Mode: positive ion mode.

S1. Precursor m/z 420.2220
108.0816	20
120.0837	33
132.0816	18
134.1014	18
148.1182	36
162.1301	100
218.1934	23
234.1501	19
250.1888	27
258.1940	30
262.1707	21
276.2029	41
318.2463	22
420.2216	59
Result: Low-mass fragments fit 132.0816 C9H10N+, 108.0816 C7H10N+. Eluted at 545 s.

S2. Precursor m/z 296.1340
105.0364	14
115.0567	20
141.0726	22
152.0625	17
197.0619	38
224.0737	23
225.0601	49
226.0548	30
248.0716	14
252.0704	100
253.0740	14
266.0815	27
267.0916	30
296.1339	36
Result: Tentative formulas, best first: C15H22NO3S+ (33% of fragment height). Eluted at 545 s.

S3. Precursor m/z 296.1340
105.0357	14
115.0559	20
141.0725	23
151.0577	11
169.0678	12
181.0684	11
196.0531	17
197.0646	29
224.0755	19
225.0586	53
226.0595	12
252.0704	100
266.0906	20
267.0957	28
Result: Tentative formulas, best first: C15H22NO3S+ (39% of fragment height). Eluted at 546 s.

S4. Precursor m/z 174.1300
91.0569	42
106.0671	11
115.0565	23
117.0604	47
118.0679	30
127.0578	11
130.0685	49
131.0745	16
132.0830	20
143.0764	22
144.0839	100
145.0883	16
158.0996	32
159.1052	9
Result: Neutral losses: C3H6 to 132.0830, C4H8 to 118.0679, C3H9N to 115.0565, C5H8 to 106.0671. Eluted at 552 s.

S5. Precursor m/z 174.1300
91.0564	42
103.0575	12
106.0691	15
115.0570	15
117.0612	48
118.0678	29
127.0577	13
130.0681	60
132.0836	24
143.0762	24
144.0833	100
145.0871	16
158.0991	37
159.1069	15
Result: Neutral losses: C3H6 to 132.0836, C4H8 to 118.0678, C3H9N to 115.0570. Eluted at 552 s.

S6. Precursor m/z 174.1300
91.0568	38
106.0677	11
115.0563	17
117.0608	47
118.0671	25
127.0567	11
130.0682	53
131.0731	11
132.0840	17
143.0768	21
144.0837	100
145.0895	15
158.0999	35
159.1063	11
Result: Neutral losses: C4H8 to 118.0671, C3H9N to 115.0563, C5H8 to 106.0677. Eluted at 554 s.

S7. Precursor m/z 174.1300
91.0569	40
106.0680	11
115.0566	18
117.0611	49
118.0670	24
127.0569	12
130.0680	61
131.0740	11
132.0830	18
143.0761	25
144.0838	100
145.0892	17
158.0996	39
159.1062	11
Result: Neutral losses: C3H6 to 132.0830, C3H9N to 115.0566. Eluted at 554 s.

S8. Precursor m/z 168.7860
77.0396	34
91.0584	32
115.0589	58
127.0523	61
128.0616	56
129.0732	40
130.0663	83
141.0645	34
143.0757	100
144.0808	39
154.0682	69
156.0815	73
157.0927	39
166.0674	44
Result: Unknown. Eluted at 554 s.

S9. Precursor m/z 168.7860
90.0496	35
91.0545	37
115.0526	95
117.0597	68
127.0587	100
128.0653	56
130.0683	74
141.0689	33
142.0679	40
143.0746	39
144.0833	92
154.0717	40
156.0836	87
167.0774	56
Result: Not annotated. Eluted at 555 s.

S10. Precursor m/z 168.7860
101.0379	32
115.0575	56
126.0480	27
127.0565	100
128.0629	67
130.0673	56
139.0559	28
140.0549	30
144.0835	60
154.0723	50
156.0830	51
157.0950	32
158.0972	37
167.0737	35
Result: Unknown. Eluted at 555 s.

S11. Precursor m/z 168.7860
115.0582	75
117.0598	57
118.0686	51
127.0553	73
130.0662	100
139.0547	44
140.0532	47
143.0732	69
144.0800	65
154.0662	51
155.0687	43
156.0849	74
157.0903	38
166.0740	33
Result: Unassigned. Eluted at 556 s.

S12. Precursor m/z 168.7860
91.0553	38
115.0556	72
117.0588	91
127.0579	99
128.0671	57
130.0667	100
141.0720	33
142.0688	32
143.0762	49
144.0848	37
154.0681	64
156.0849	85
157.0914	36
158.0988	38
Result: Unknown. Eluted at 556 s.

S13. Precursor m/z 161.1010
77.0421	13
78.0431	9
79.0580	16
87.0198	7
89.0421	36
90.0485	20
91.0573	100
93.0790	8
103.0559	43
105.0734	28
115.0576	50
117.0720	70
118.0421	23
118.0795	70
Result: Neutral losses: C2H6O to 115.0576. Eluted at 557 s.

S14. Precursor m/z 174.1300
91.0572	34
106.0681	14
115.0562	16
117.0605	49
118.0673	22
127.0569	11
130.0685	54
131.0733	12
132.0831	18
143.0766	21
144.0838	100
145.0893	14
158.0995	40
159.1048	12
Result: Neutral losses: C3H6 to 132.0831, C4H8 to 118.0673, C3H9N to 115.0562. Eluted at 558 s.

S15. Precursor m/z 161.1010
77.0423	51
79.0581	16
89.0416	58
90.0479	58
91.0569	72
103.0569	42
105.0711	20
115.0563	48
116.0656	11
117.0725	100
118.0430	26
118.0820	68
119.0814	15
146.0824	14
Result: Not annotated. Eluted at 559 s.

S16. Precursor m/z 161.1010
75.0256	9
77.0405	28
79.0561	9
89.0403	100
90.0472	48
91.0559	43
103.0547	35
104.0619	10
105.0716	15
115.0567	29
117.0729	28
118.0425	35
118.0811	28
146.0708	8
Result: No confident match or formula. Eluted at 559 s.

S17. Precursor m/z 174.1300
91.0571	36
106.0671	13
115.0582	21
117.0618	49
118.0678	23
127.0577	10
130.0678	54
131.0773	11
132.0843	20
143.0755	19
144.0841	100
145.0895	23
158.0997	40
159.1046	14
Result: Neutral losses: C5H8 to 106.0671. Eluted at 560 s.

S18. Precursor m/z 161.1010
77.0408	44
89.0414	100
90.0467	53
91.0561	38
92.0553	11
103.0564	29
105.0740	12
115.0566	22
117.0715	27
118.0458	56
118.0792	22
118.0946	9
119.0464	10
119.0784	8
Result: Best ion formula, uncertain: C8H17OS+. Eluted at 560 s.

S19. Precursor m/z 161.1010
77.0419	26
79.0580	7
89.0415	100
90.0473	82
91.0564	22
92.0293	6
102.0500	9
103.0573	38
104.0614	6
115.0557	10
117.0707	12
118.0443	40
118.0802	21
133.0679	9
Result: Not annotated. Eluted at 561 s.

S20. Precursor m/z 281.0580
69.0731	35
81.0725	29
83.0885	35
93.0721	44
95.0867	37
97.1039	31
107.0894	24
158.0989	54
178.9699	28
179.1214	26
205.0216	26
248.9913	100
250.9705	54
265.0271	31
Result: Low-mass fragments fit 95.0867 C7H11+. Eluted at 562 s.

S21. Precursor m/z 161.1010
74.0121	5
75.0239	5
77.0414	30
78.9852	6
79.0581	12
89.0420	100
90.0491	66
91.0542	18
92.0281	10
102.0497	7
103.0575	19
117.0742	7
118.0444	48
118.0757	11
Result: Best ion formula, uncertain: C8H17OS+. Eluted at 562 s.

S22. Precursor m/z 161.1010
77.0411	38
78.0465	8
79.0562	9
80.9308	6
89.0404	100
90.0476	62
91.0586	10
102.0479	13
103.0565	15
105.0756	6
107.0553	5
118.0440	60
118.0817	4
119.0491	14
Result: Best ion formula, uncertain: C8H17OS+. Some main peaks are unassigned, so the spectrum may be mixed. Eluted at 562 s.

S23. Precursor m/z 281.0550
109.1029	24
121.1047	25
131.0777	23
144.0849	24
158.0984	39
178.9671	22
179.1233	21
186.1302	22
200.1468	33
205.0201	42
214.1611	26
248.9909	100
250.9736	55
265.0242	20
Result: Unknown. Eluted at 563 s.

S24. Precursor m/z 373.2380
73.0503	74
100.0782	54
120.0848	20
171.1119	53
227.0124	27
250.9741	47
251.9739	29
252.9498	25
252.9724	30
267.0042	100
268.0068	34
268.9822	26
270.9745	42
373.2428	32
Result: No annotation. Eluted at 563 s.

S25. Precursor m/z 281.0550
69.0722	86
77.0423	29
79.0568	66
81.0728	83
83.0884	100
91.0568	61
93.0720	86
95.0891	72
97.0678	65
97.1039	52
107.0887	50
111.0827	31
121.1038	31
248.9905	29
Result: No confident match or formula. Eluted at 563 s.

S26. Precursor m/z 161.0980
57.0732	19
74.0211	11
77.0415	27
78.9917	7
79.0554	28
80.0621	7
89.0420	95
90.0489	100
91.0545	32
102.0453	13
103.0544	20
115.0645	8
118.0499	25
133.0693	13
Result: Low-mass fragments fit 103.0544 C8H7+, 79.0554 C6H7+. Eluted at 564 s.

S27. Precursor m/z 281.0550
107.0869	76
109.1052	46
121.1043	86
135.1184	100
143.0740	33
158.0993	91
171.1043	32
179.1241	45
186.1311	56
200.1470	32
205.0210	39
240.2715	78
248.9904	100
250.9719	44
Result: Unassigned. Eluted at 564 s.

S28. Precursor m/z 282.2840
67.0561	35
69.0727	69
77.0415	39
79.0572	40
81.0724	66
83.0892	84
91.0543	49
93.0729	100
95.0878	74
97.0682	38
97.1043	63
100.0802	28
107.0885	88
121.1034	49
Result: No confident match or formula. Eluted at 566 s.

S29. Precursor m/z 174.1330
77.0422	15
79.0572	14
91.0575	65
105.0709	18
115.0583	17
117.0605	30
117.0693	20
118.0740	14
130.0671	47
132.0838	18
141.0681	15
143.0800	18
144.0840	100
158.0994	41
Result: Best ion formula, uncertain: C9H20NS+. This spectrum alone may not be enough to confirm it. Eluted at 567 s.

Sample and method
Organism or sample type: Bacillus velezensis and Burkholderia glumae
Instrument: Xevo G2 Q-Tof
Preparation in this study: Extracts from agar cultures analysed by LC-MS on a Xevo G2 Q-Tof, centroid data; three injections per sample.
Sample: treatment: co-culture with B. glumae; setting: co-culture zone, pathogen side
Title: Cocultivos B. velezensis contra patogenos B. glumae, G. graminis y R. solani
Keywords: coculture
Repository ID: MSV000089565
